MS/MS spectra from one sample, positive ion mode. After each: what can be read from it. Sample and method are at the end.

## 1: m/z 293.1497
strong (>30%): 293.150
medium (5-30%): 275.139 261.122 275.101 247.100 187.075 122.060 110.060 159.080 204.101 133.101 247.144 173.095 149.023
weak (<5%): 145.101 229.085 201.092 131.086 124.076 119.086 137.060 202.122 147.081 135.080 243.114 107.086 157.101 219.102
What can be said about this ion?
Likely formula C15H20N2O4 ([M+H]+, ion C15H21N2O4+). Observed at 136 s.
Peaks:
- 107.086: C8H11+
- 110.060: C6H8NO+
- 119.086: C9H11+
- 122.060: C7H8NO+
- 124.076: C7H10NO+
- 131.086: C10H11+
- 133.101: C10H13+
- 135.080: C9H11O+
- 137.060: C8H9O2+
- 145.101: C11H13+
- 147.081: C10H11O+
- 149.023: C8H5O3+
- 157.101: C12H13+
- 187.075: C12H11O2+
- 201.092: C13H13O2+ loss of C2H8N2O2
- 219.102: C13H15O3+ loss of C2H6N2O
- 243.114: C14H15N2O2+ loss of CH6O2
- 293.150: C15H21N2O4+ (precursor)

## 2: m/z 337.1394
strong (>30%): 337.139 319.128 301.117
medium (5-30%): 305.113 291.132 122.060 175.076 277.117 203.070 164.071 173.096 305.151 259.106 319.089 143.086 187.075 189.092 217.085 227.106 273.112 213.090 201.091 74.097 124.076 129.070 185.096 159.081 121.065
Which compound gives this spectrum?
Tentative composition C16H21N2O6+. A better scan would help confirm this. Observed at 137 s.

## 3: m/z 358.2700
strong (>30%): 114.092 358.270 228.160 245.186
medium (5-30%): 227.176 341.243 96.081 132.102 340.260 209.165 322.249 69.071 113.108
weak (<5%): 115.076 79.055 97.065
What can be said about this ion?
[M+H]+ of C18H35N3O4, probably 6-[6-(6-aminohexanoylamino)hexanoylamino]hexanoic acid, NCCCCCC(=O)NCCCCCC(=O)NCCCCCC(=O)O. Observed at 137 s.
Possible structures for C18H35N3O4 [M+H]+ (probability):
- 6-[6-(6-aminohexanoylamino)hexanoylamino]hexanoic acid, NCCCCCC(=O)NCCCCCC(=O)NCCCCCC(=O)O, p=0.71
- none of these, p=0.29
Peaks:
- 69.071: C5H9+
- 96.081: C6H10N+
- 113.108: C6H13N2+
- 114.092: C6H12NO+
- 132.102: C6H14NO2+
- 209.165: C12H21N2O+
- 227.176: C12H23N2O2+
- 228.160: C12H22NO3+
- 245.186: C12H25N2O3+
- 358.270: C18H36N3O4+ (precursor)

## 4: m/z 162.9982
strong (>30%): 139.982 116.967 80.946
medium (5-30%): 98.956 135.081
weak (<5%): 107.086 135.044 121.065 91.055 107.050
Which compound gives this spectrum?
Reads as inorganic or metal-containing ion. A better scan would help confirm this. Observed at 137 s.

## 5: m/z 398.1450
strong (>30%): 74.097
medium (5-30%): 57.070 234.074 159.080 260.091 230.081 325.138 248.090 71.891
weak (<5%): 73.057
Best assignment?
Tentative composition C18H24NO9+. A better scan would help confirm this. Observed at 139 s.
Peaks:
- 57.070: C4H9+
- 74.097: C4H12N+
- 159.080: C11H11O+

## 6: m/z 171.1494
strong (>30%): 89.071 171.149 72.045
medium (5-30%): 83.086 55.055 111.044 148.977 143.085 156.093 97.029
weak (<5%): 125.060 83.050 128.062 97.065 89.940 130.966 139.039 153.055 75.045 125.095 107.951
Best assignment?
Likely formula C9H18N2O ([M+H]+, ion C9H19N2O+). Observed at 139 s.
Possible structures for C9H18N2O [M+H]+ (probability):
- 3-Cyclohexyl-1,1-dimethylurea, CN(C)C(=O)NC1CCCCC1, p=0.14
- none of these, p=0.86
Peaks:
- 55.055: C4H7+
- 72.045: C3H6NO+ loss of C6H13N
- 83.050: C5H7O+ loss of C4H12N2
- 83.086: C6H11+ loss of C3H8N2O
- 89.071: C3H9N2O+ loss of C6H10
- 171.149: C9H19N2O+ (precursor)

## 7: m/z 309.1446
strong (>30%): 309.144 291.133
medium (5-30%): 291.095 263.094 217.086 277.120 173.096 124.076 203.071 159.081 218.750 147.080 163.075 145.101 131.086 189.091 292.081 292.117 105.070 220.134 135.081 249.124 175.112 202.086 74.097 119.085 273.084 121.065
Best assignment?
Ion formula C15H21N2O5+; adduct and structure open. A better scan would help confirm this. Observed at 140 s.
Peaks:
- 74.097: C4H12N+
- 105.070: C8H9+
- 119.085: C9H11+
- 121.065: C8H9O+
- 124.076: C7H10NO+
- 131.086: C10H11+
- 135.081: C9H11O+
- 145.101: C11H13+
- 147.080: C10H11O+
- 159.081: C11H11O+
- 163.075: C10H11O2+
- 173.096: C12H13O+
- 175.112: C12H15O+
- 189.091: C12H13O2+
- 202.086: C12H12NO2+
- 203.071: C12H11O3+
- 217.086: C13H13O3+ loss of C2H8N2O2
- 220.134: C13H18NO2+ loss of C2H3NO3
- 249.124: C13H17N2O3+ loss of C2H4O2
- 277.120: C14H17N2O4+ loss of CH4O
- 309.144: C15H21N2O5+ (precursor)

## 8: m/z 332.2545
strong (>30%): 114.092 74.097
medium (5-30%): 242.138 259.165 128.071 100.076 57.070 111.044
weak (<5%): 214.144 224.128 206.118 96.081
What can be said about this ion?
Tentative composition C16H34N3O4+. Observed at 142 s.
Peaks:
- 57.070: C4H9+
- 74.097: C4H12N+
- 100.076: C5H10NO+
- 111.044: C6H7O2+
- 114.092: C6H12NO+
- 128.071: C6H10NO2+
- 214.144: C11H20NO3+
- 259.165: C12H23N2O4+ loss of C4H11N

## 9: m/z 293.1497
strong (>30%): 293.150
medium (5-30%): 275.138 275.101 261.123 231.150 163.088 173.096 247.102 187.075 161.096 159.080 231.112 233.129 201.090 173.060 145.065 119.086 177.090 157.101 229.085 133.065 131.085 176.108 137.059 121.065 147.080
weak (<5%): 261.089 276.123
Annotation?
Ion formula C15H21N2O4+; adduct and structure open. A better scan would help confirm this. Observed at 144 s.
Possible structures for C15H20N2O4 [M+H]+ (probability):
- Epiderstatin, CC1CC(C)C(O)=NC1=CC(=O)CC1CC(=O)N=C(O)C1, p=0.21
- Bripiodionen, CC(C)C1OC(=C2C(=O)C(CC(N)=O)N=C2O)C=CC1C, p=0.05
- COC(O)C1(C)C(C#N)=C(N)OC2=C1C(=O)CC(C)(C)C2, p=0.03
- none of these, p=0.71
Peaks:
- 119.086: C9H11+
- 121.065: C8H9O+
- 131.085: C10H11+
- 133.065: C9H9O+
- 137.059: C8H9O2+
- 145.065: C10H9O+
- 147.080: C10H11O+
- 157.101: C12H13+
- 159.080: C11H11O+
- 163.088: C9H11N2O+
- 173.060: C11H9O2+
- 173.096: C12H13O+
- 176.108: C11H14NO+
- 187.075: C12H11O2+
- 231.150: C14H19N2O+ loss of CH2O3
- 233.129: C13H17N2O2+ loss of C2H4O2
- 293.150: C15H21N2O4+ (precursor)

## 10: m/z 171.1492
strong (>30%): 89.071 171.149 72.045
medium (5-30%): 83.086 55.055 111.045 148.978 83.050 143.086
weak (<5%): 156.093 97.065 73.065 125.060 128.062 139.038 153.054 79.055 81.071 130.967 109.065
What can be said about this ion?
Likely formula C9H18N2O ([M+H]+, ion C9H19N2O+). Observed at 145 s.
Possible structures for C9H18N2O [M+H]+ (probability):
- 3-Cyclohexyl-1,1-dimethylurea, CN(C)C(=O)NC1CCCCC1, p=0.14
- none of these, p=0.86
Peaks:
- 55.055: C4H7+
- 72.045: C3H6NO+ loss of C6H13N
- 83.050: C5H7O+ loss of C4H12N2
- 83.086: C6H11+ loss of C3H8N2O
- 89.071: C3H9N2O+ loss of C6H10
- 171.149: C9H19N2O+ (precursor)

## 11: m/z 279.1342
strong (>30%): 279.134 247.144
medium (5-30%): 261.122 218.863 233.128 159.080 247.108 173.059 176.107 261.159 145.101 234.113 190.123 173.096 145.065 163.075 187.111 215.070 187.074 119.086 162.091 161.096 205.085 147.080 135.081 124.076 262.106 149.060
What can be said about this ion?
Tentative composition C14H19N2O4+. A better scan would help confirm this. Observed at 147 s.
Peaks:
- 119.086: C9H11+
- 124.076: C7H10NO+
- 135.081: C9H11O+
- 145.065: C10H9O+
- 145.101: C11H13+
- 147.080: C10H11O+
- 149.060: C9H9O2+
- 161.096: C11H13O+
- 162.091: C10H12NO+
- 163.075: C10H11O2+
- 173.059: C11H9O2+
- 173.096: C12H13O+
- 176.107: C11H14NO+
- 190.123: C12H16NO+ loss of C2H3NO3
- 215.070: C13H11O3+ loss of CH8N2O
- 234.113: C13H16NO3+ loss of CH3NO
- 247.108: C13H15N2O3+ loss of CH4O
- 279.134: C14H19N2O4+ (precursor)

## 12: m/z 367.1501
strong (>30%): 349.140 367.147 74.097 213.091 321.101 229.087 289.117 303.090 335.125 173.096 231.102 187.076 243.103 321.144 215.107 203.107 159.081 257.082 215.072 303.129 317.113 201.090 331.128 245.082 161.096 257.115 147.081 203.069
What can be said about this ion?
Tentative composition C17H23N2O7+. A better scan would help confirm this. Observed at 147 s.
Peaks:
- 74.097: C4H12N+
- 147.081: C10H11O+
- 159.081: C11H11O+
- 161.096: C11H13O+
- 173.096: C12H13O+
- 187.076: C12H11O2+
- 203.107: C13H15O2+
- 213.091: C14H13O2+
- 215.072: C13H11O3+
- 215.107: C14H15O2+
- 229.087: C14H13O3+
- 231.102: C14H15O3+
- 243.103: C15H15O3+
- 245.082: C14H13O4+
- 257.082: C15H13O4+
- 289.117: C12H19NO7+•
- 335.125: C16H19N2O6+ loss of CH4O
- 349.140: C17H21N2O6+ loss of H2O
- 367.147: C17H23N2O7+ (precursor)

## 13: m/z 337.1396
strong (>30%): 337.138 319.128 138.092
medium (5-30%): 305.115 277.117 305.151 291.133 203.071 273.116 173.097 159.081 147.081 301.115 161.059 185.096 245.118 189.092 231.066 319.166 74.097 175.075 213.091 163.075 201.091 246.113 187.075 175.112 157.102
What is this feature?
Neutral losses: CH4O to 305.115. Low-mass fragments fit 159.081 C11H11O+, 157.102 C12H13+, 138.092 C8H12NO+, 74.097 C4H12N+. No confident formula. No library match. Observed at 149 s.

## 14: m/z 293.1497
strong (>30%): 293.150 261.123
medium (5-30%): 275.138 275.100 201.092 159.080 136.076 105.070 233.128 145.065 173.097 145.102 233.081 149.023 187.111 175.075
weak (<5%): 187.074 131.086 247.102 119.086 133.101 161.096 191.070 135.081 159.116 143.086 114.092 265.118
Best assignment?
Likely formula C15H20N2O4 ([M+H]+, ion C15H21N2O4+). Observed at 149 s.
Peaks:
- 105.070: C8H9+
- 114.092: C6H12NO+
- 119.086: C9H11+
- 131.086: C10H11+
- 133.101: C10H13+
- 135.081: C9H11O+
- 136.076: C8H10NO+
- 143.086: C11H11+
- 145.065: C10H9O+
- 145.102: C11H13+
- 149.023: C8H5O3+
- 159.080: C11H11O+
- 159.116: C12H15+
- 161.096: C11H13O+
- 173.097: C12H13O+
- 175.075: C11H11O2+
- 191.070: C11H11O3+
- 201.092: C13H13O2+ loss of C2H8N2O2
- 233.081: C13H13O4+ loss of C2H8N2
- 261.123: C14H17N2O3+ loss of CH4O
- 293.150: C15H21N2O4+ (precursor)

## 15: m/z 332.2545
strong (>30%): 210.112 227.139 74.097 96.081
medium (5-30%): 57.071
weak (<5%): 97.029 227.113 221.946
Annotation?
Low-mass fragments fit 96.081 C6H10N+, 74.097 C4H12N+. No confident formula. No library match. Observed at 150 s.

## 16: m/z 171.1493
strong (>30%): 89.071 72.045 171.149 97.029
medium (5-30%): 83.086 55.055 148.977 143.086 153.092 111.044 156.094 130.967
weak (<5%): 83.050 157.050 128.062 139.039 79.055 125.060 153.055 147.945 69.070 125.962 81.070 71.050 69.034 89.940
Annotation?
[M+H]+ of C9H18N2O; best candidate, uncertain: 3-Cyclohexyl-1,1-dimethylurea, CN(C)C(=O)NC1CCCCC1. Observed at 151 s.
Possible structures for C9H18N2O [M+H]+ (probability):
- 3-Cyclohexyl-1,1-dimethylurea, CN(C)C(=O)NC1CCCCC1, p=0.63
- none of these, p=0.37
Peaks:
- 55.055: C4H7+
- 72.045: C3H6NO+ loss of C6H13N
- 83.050: C5H7O+ loss of C4H12N2
- 83.086: C6H11+ loss of C3H8N2O
- 89.071: C3H9N2O+ loss of C6H10
- 171.149: C9H19N2O+ (precursor)

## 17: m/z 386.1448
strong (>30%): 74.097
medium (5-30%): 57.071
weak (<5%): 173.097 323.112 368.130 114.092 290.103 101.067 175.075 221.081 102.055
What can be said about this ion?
Tentative composition C17H24NO9+. This ion alone may not settle the call. Observed at 153 s.
Peaks:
- 57.071: C4H9+
- 74.097: C4H12N+
- 114.092: C6H12NO+
- 173.097: C12H13O+

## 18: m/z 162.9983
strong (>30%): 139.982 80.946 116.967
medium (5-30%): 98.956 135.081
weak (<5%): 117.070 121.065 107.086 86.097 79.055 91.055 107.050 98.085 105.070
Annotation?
Reads as inorganic or metal-containing ion. Observed at 154 s.

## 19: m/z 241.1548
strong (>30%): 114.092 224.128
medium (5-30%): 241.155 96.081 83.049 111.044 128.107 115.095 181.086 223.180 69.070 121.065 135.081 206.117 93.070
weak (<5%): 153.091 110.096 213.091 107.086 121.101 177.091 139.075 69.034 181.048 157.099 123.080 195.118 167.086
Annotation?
Likely formula C12H20N2O3 ([M+H]+, ion C12H21N2O3+). Observed at 156 s.
Peaks:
- 69.034: C4H5O+
- 69.070: C5H9+
- 83.049: C5H7O+
- 93.070: C7H9+
- 96.081: C6H10N+
- 107.086: C8H11+
- 110.096: C7H12N+
- 111.044: C6H7O2+
- 114.092: C6H12NO+
- 121.065: C8H9O+
- 121.101: C9H13+
- 123.080: C8H11O+
- 128.107: C7H14NO+
- 135.081: C9H11O+
- 139.075: C8H11O2+
- 177.091: C11H13O2+ loss of CH8N2O
- 241.155: C12H21N2O3+ (precursor)

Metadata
Source given for the study: environmental samples
Instrument: Q Exactive HF
Preparation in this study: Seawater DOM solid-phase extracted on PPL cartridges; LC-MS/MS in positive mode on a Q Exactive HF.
Sample metadata: method: LC-MS/MS positive mode, Q Exactive HF; extract: PPL solid-phase extraction; setting: ocean cast 43; material: seawater dissolved organic matter
Study: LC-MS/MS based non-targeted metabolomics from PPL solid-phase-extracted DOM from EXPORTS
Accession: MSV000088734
